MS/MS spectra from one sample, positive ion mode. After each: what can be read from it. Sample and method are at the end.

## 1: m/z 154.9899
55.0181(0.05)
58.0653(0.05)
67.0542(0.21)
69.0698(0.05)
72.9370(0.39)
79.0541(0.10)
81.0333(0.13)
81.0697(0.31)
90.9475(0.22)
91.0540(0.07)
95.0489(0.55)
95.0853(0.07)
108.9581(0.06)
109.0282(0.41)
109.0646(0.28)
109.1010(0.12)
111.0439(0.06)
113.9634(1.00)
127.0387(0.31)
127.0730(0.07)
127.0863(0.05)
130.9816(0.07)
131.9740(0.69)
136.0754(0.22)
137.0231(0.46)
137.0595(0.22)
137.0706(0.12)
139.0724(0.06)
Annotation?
Likely iron adduct ion: FeC4H7N2O+. This scan alone may not settle the call. (p = 0.91). Retention 0.4 min.

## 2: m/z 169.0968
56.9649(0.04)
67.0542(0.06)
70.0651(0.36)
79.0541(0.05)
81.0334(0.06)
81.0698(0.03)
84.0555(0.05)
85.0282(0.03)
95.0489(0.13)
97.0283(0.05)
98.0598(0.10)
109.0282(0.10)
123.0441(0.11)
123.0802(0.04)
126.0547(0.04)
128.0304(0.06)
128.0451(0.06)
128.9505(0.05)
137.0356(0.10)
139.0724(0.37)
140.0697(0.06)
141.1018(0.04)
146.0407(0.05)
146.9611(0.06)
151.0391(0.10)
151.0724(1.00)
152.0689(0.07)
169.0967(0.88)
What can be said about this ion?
Likely formula C8H12N2O2 ([M+H]+, ion C8H13N2O2+). Retention 0.5 min.

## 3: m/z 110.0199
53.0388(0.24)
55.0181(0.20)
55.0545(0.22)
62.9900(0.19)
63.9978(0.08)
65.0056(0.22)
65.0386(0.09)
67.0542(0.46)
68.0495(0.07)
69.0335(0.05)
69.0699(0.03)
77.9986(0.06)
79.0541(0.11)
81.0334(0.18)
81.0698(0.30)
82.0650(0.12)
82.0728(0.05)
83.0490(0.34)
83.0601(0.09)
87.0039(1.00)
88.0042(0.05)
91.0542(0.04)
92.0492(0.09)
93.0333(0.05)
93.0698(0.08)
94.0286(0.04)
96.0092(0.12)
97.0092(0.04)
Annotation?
Fragments with one fitting formula: 65.0386 C5H5+, 55.0181 C3H3O+. Retention 0.5 min.

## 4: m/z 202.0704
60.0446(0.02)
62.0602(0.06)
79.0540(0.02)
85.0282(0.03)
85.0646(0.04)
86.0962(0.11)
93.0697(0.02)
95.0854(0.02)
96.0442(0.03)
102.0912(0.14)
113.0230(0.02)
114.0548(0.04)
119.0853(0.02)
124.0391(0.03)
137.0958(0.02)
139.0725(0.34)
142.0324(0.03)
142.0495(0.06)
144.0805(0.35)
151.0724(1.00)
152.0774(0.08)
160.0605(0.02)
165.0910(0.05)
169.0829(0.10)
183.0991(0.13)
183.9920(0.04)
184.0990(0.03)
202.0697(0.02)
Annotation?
Composition C8H12NO5+; not identified further. This scan alone may not settle the call. Some main peaks are unassigned, so the spectrum may be mixed. Retention 0.5 min.

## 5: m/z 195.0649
81.0697(0.35) (C6H9+)
83.0126(0.05) (C4H3O2+)
95.0489(0.32) (C6H7O+)
95.0853(0.05) (C7H11+ (loss of C3O4))
97.0282(0.09) (C5H5O2+ (loss of C5H6O2))
100.0391(0.06)
105.0696(0.08) (C8H9+ (loss of C2H2O4))
109.0645(0.40) (C7H9O+ (loss of C3H2O3))
111.0802(0.09) (C7H11O+ (loss of C3O3))
115.0387(0.09) (C5H7O3+ (loss of C5H4O))
123.0437(0.08) (C7H7O2+ (loss of C3H4O2))
125.0230(0.33) (C6H5O3+ (loss of C4H6O))
125.0594(0.19) (C7H9O2+ (loss of C3H2O2))
133.0645(0.12) (C9H9O+ (loss of CH2O3))
135.0802(0.06)
137.0594(1.00) (C8H9O2+ (loss of C2H2O2))
139.0386(0.21) (C7H7O3+ (loss of C3H4O))
139.0750(0.15) (C8H11O2+ (loss of C2O2))
142.0496(0.30)
151.0750(0.13) (C9H11O2+ (loss of CO2))
153.0906(0.61)
155.9738(0.06)
156.1015(0.06)
173.9841(0.05)
178.0857(0.07)
179.0697(0.08)
180.1013(0.18)
181.0854(0.29)
Annotation?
Likely formula C10H10O4 ([M+H]+, ion C10H11O4+). (p = 0.79). Retention 0.4 min.

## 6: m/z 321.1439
55.0545(0.09) (C4H7+)
57.0337(0.29) (C3H5O+)
73.0647(0.02)
81.0698(0.04)
83.0490(0.13) (C5H7O+)
95.0490(0.06) (C6H7O+)
96.0443(0.06) (C5H6NO+)
99.0439(0.07) (C5H7O2+)
101.0232(0.05) (C4H5O3+)
101.0596(1.00) (C5H9O2+)
102.0628(0.03)
111.0438(0.07) (C6H7O2+)
121.0646(0.06) (C8H9O+)
123.0550(0.58) (C6H7N2O+)
124.0585(0.04)
135.0804(0.02)
139.0739(0.05)
151.0724(0.11)
153.0901(0.02)
155.0700(0.04)
181.0856(0.14) (C10H13O3+)
183.0986(0.06)
257.0803(0.03)
321.1434(0.85) (C16H21N2O5+ (precursor))
Annotation?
Ion formula probably C16H21N2O5+. (p = 0.63). Retention 0.5 min.

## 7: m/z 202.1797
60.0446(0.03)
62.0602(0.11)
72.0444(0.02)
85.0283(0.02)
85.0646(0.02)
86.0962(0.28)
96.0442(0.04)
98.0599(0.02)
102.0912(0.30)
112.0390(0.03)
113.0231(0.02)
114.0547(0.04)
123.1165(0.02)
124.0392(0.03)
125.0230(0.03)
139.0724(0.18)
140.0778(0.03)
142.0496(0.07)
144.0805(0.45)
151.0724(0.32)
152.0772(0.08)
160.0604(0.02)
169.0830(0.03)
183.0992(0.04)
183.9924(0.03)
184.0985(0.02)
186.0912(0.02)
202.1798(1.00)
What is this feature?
Composition C11H24NO2+; not identified further. Retention 0.5 min.

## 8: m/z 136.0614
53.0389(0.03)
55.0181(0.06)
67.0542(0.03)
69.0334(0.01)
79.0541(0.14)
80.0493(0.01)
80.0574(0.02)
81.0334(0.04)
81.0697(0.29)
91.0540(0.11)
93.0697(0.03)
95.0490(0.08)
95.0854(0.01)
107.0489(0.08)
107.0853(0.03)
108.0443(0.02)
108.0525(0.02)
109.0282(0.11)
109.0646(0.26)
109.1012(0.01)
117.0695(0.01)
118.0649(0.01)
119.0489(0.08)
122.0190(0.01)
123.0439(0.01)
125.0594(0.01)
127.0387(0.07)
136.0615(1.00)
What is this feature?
Ion formula probably C5H6N5+. This scan alone may not settle the call. Retention 0.4 min.

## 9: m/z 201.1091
62.0601(0.04)
102.0911(0.11)
114.0659(0.02)
131.9739(0.05)
139.0724(0.70)
142.0496(0.03)
149.9845(0.03)
151.0723(1.00)
152.0774(0.03)
159.9689(0.03)
165.0908(0.04)
169.0828(0.10)
177.9795(0.03)
183.0992(0.14) (C6H11N6O+ (loss of H2O))
201.1087(0.06) (C6H13N6O2+ (precursor))
What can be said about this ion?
Likely formula C6H12N6O2 ([M+H]+, ion C6H13N6O2+). This scan alone may not settle the call. (p = 0.76). Retention 0.4 min.
Candidates for C6H12N6O2 [M+H]+, with the chance of each: COCNc1nc(N)nc(NCO)n1 0.17; other 0.83

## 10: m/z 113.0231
53.0025(0.08) (C3HO+ (loss of C2H4O2))
55.0180(0.01)
57.0337(0.02)
67.0542(0.10)
68.0495(0.08)
69.0334(0.20) (C4H5O+ (loss of CO2))
69.0699(0.02)
70.0287(0.05)
71.0127(0.04) (C3H3O2+ (loss of C2H2O))
71.0490(0.08)
72.9370(0.05)
79.0541(0.02)
83.0490(0.02)
85.0282(0.67) (C4H5O2+ (loss of CO))
85.0646(0.05)
86.0315(0.02)
86.0599(0.02)
90.9475(0.03)
95.0126(0.01)
95.0489(0.07)
95.0854(0.01)
96.0078(0.03)
96.0806(0.03)
113.0230(1.00) (C5H5O3+ (precursor))
Identity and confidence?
Likely formula C5H4O3 ([M+H]+, ion C5H5O3+). (p = 0.71). Retention 0.5 min.
Candidates for C5H4O3 [M+H]+, with the chance of each: Citraconic anhydride, CC1=CC(=O)OC1=O 0.04; 2,7-dioxabicyclo[4.1.0]hept-4-en-3-one, O=C1C=CC2OC2O1 0.04; 5-hydroxyfuran-2-carbaldehyde, O=Cc1ccc(O)o1 0.03; other 0.89

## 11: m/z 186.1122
57.0701(1.00) (C4H9+)
60.0445(0.07) (C2H6NO+)
67.0542(0.08) (C5H7+)
70.0651(0.24) (C4H8N+)
81.0697(0.17) (C6H9+)
85.0282(0.50) (C4H5O2+)
85.0646(0.11) (C5H9O+)
93.0697(0.08) (C7H9+ (loss of C2H7NO3))
97.0647(0.06) (C6H9O+ (loss of C3H7NO2))
102.0548(0.81) (C4H8NO2+ (loss of C5H8O))
102.0912(0.98) (C5H12NO+ (loss of C4H4O2))
109.1011(0.07) (C8H13+ (loss of CH3NO3))
121.1009(0.12)
123.0802(0.07) (C8H11O+ (loss of CH5NO2))
127.0388(0.08) (C6H7O3+ (loss of C3H9N))
128.9505(0.10)
139.0735(0.07)
140.0701(0.19) (C7H10NO2+ (loss of C2H6O))
144.9973(0.09)
146.9610(0.13)
149.0703(0.09)
151.0729(0.10)
157.0970(0.07)
163.0176(0.09)
164.0297(0.10)
167.0815(0.08)
167.1058(0.06)
181.0283(0.12)
Which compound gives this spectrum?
Likely formula C9H15NO3 ([M+H]+, ion C9H16NO3+). (p = 0.81). Retention 0.4 min.
Candidates for C9H15NO3 [M+H]+, with the chance of each: CC(=O)CC(=O)NC(=O)CC(C)C (in silico) 0.07; 2-methyl-N-(3-oxobutanoyl)butanamide, CCC(C)C(=O)NC(=O)CC(C)=O 0.06; N-(3-oxobutanoyl)pentanamide, CCCCC(=O)NC(=O)CC(C)=O 0.04; other 0.83

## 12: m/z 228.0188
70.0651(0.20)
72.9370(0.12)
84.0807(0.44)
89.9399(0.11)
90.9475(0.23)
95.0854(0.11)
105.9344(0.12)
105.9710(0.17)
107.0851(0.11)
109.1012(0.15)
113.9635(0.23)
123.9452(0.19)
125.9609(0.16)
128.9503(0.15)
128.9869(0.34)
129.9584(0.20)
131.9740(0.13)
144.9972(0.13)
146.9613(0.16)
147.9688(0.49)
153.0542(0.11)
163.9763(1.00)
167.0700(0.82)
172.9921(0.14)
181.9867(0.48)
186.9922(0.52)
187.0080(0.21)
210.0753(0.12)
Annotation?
Likely inorganic or metal-containing ion. (p = 0.80). Retention 0.4 min.

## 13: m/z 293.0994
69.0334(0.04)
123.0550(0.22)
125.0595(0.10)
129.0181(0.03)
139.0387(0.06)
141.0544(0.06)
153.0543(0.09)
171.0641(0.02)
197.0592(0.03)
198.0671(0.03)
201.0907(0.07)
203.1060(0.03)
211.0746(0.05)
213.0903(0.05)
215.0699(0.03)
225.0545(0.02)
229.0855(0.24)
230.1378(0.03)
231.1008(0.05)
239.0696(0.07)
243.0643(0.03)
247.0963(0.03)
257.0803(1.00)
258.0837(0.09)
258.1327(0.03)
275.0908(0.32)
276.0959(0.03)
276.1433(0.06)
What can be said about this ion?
Fragments with one fitting formula: 153.0543 C8H9O3+, 141.0544 C7H9O3+, 139.0387 C7H7O3+, 125.0595 C7H9O2+, 123.0550 C6H7N2O+. Retention 0.4 min.

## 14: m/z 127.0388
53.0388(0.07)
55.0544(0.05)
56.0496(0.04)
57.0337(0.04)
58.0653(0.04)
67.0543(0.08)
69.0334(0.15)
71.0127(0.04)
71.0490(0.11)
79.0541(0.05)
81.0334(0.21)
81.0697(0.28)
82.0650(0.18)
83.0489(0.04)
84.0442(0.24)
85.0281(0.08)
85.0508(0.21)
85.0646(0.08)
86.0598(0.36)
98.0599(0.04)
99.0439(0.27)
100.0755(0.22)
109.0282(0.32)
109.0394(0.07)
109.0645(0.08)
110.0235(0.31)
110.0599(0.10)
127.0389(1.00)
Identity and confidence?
Composition C6H7O3+; not identified further. Retention 0.5 min.

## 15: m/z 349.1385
57.0337(0.02)
71.0490(0.13) (C4H7O+)
79.0541(0.03)
85.0282(0.04) (C4H5O2+)
95.0490(0.03)
97.0646(0.03)
99.0438(0.65) (C5H7O2+)
107.0489(0.02)
109.0282(0.05) (C6H5O2+)
113.0231(0.02)
121.0282(0.14) (C7H5O2+)
121.0646(0.04)
123.0550(1.00) (C6H7N2O+)
124.0587(0.03)
125.0594(0.03)
131.0701(0.02)
132.1017(0.02)
135.0437(0.04)
149.0594(0.03)
153.0542(0.05) (C8H9O3+)
177.0543(0.05) (C10H9O3+)
195.0649(0.02)
349.1385(0.60) (C17H21N2O6+ (precursor))
Identity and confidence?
Ion formula probably C17H21N2O6+. (p = 0.57). Retention 0.5 min.

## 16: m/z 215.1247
57.0701(0.02)
70.0650(0.02)
72.0807(0.02)
76.0755(0.09) (C3H10NO+)
85.0645(0.02)
100.0755(0.10)
116.1067(0.15)
139.0723(0.74)
150.9686(0.03)
151.0723(1.00)
152.0776(0.02)
153.0878(0.05)
155.0698(0.02)
171.0985(0.03)
172.0963(0.17)
173.1001(0.04)
174.9909(0.02)
183.0985(0.18) (C6H11N6O+ (loss of CH4O))
191.9710(0.03)
193.0016(0.02)
215.1245(0.31) (C7H15N6O2+ (precursor))
Identity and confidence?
[M+H]+ of C7H14N6O2; best candidate, uncertain: 2-N,4-N-bis(methoxymethyl)-1,3,5-triazine-2,4,6-triamine, COCNc1nc(N)nc(NCOC)n1. Class: Triazines. (p = 0.67). Retention 0.4 min.
Candidates for C7H14N6O2 [M+H]+, with the chance of each: 2-N,4-N-bis(methoxymethyl)-1,3,5-triazine-2,4,6-triamine, COCNc1nc(N)nc(NCOC)n1 0.67; 2-N,2-N-bis(methoxymethyl)-1,3,5-triazine-2,4,6-triamine, COCN(COC)c1nc(N)nc(N)n1 0.10; other 0.23

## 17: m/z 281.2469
55.0544(0.09) (C4H7+)
57.0701(0.10) (C4H9+)
67.0542(0.08) (C5H7+)
69.0698(0.23) (C5H9+)
71.0855(0.08) (C5H11+)
81.0698(0.18) (C6H9+)
83.0853(0.21) (C6H11+)
93.0697(0.08) (C7H9+)
95.0854(0.19) (C7H11+)
97.1010(0.22) (C7H13+)
107.0853(0.07) (C8H11+)
109.0646(0.06) (C7H9O+)
109.1010(0.13) (C8H13+)
111.1167(0.11) (C8H15+)
119.0853(0.07) (C9H11+)
121.1008(0.06)
133.1010(0.08) (C10H13+)
136.0616(1.00)
137.0594(0.12)
147.1166(0.08) (C11H15+)
149.1323(0.06) (C11H17+)
161.1321(0.07)
216.9789(0.09)
234.9901(0.06)
239.9946(0.20)
245.0812(0.08)
245.2258(0.16) (C18H29+ (loss of 2 H2O))
263.2363(0.11) (C18H31O+ (loss of H2O))
Identity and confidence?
Composition C18H33O2+; not identified further. (p = 1.00). Retention 0.4 min.

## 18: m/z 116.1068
55.0545(0.03) (C4H7+ (loss of C2H7NO))
56.0497(0.31) (C3H6N+ (loss of C3H8O))
57.0337(0.27) (C3H5O+ (loss of C3H9N))
57.0701(0.29) (C4H9+ (loss of C2H5NO))
59.0493(0.02)
59.0605(0.03)
61.0285(0.04)
69.0335(0.09)
69.0698(0.11) (C5H9+ (loss of CH5NO))
70.0651(0.17) (C4H8N+ (loss of C2H6O))
70.0731(0.02)
71.0491(0.22) (C4H7O+ (loss of C2H7N))
72.0443(0.02) (C3H6NO+ (loss of C3H8))
72.0807(0.02)
73.0283(0.02)
73.0648(0.02)
74.0599(0.14) (C3H8NO+ (loss of C3H6))
84.0443(0.61)
85.0473(0.02)
87.0440(0.03)
88.0755(0.05) (C4H10NO+ (loss of C2H4))
93.0362(0.02)
97.0648(0.02)
98.0598(0.05)
98.0963(0.07) (C6H12N+ (loss of H2O))
99.0439(0.13)
100.1119(0.02)
116.1068(1.00) (C6H14NO+ (precursor))
Which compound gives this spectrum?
Composition C6H14NO+; not identified further. Possibly formed in the source. (p = 1.00). Retention 0.4 min.

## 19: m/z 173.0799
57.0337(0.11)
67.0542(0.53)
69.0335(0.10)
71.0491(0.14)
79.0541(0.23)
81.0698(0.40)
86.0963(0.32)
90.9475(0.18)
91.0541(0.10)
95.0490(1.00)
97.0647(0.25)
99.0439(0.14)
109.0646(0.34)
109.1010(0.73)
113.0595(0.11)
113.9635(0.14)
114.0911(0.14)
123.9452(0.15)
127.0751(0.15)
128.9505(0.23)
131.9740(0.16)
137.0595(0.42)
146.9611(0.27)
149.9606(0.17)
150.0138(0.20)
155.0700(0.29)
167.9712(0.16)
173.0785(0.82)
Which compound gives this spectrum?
Neutral losses: H2O to 155.0700, 2 H2O to 137.0595, CH2O2 to 127.0751, CH2O2 + H2O to 109.0646. Fragments with one fitting formula: 155.0700 C8H11O3+, 127.0751 C7H11O2+, 113.0595 C6H9O2+, 109.0646 C7H9O+, 99.0439 C5H7O2+, 97.0647 C6H9O+, 95.0490 C6H7O+, 81.0698 C6H9+, 79.0541 C6H7+, 71.0491 C4H7O+, 69.0335 C4H5O+, 67.0542 C5H7+, 57.0337 C3H5O+. Retention 0.4 min.

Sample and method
Species: Alternaria
Mass spectrometer: Q Exactive
Method: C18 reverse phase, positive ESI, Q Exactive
Extract: ethyl acetate
Material: fungal culture extract
Time: 3 weeks
Data set: Chemical and Genetic Fungal Diversity
Tags: LCMS, ALTERNARIA
